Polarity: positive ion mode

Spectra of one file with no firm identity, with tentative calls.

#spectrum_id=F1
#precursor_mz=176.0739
- 55.9348=14
- 58.9955=61 C2H3S+
- 65.0388=13 C5H5+
- 68.0936=2
- 69.9522=10
- 72.0809=60 C4H10N+
- 72.9370=2
- 76.0216=4 C2H6NS+
- 76.9422=2
- 76.9660=2
- 79.0549=2
- 85.0106=3
- 86.9901=17 C3H3OS+ (loss of C4H11NO)
- 87.0265=25 C4H7S+ (loss of C3H7NO2)
- 91.0543=10 C7H7+ (loss of H7NO2S)
- 93.0369=12 C3H9OS+ (loss of C4H5NO)
- 98.9844=85
- 105.0004=6 C3H5O2S+ (loss of C4H9N)
- 113.0419=4
- 121.0290=7
- 121.0396=4
- 121.1009=2
- 130.0685=10 C6H12NS+ (loss of CH2O2)
- 130.9807=2
- 149.0236=100
- 159.0477=27 C7H11O2S+ (loss of NH3)
- 166.9459=3
- 176.0721=2 C7H14NO2S+ (precursor)
Annotation: Ion formula probably C7H14NO2S+. Class: Carboxylic acids and derivatives.

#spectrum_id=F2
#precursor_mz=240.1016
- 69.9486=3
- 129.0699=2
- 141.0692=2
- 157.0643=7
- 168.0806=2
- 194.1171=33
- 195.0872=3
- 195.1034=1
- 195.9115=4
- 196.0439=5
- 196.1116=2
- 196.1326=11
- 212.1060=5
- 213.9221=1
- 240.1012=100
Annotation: Ion formula probably C15H14NO2+. This spectrum alone may not be enough to confirm it.

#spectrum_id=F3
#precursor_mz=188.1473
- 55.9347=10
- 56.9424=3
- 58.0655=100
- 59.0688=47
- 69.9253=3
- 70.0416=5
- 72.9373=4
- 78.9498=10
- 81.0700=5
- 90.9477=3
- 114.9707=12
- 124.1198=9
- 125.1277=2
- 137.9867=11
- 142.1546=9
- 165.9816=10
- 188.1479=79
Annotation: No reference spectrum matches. No confident formula. By mass alone: 58.0655 C3H8N+.

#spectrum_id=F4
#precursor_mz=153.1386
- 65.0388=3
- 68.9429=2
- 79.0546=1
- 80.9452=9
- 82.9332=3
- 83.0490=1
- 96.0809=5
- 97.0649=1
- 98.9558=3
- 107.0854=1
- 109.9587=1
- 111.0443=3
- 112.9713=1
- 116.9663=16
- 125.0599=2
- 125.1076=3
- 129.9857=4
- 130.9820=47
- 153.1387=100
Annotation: Ion formula probably C9H17N2+.

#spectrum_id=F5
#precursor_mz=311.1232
- 56.0383=2
- 69.9619=8
- 84.0445=21 C4H6NO+
- 91.0541=13 C7H7+ benzyl/tropylium
- 119.0490=9 C8H7O+
- 123.0440=16 C7H7O2+
- 130.0493=2
- 136.0757=27 C8H10NO+ tyrosine immonium
- 147.0431=2
- 165.0548=23 C9H9O3+ (*C(Cc1ccc(O)cc1)C(=O)O)
- 182.0815=4 C9H12NO3+ (*NC(Cc1ccc(O)cc1)C(=O)O)
- 194.1173=100 C11H16NO2+
- 195.9119=11
- 196.0446=18
- 196.1337=3
Annotation: Likely Glutamyltyrosine, NC(CCC(=O)NC(Cc1ccc(O)cc1)C(=O)O)C(=O)O (C14H18N2O6, [M+H]+). Class: Carboxylic acids and derivatives.
Ranked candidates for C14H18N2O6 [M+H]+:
  Glutamyltyrosine, NC(CCC(=O)NC(Cc1ccc(O)cc1)C(=O)O)C(=O)O (79%)
  alpha-Glutamyl-Tyrosine, NC(CCC(=O)O)C(=O)NC(Cc1ccc(O)cc1)C(=O)O (9%)
  something else (12%)

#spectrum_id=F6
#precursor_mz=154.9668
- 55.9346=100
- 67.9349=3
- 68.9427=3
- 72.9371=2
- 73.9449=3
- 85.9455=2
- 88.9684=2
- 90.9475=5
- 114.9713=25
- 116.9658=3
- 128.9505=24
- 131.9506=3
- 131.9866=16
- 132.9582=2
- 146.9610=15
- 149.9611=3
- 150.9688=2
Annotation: Reads as inorganic or metal-containing ion.

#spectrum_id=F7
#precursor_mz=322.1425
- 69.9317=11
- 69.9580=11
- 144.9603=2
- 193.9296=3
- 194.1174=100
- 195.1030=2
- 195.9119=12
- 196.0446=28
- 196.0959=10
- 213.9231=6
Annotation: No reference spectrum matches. Formula candidates: C20H20NO3+ (32% of fragment height).

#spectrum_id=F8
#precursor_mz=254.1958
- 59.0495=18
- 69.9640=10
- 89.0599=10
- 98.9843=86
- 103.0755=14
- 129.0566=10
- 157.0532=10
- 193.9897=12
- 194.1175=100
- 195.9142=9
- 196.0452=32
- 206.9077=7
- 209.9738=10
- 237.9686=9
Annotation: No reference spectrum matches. No confident formula.
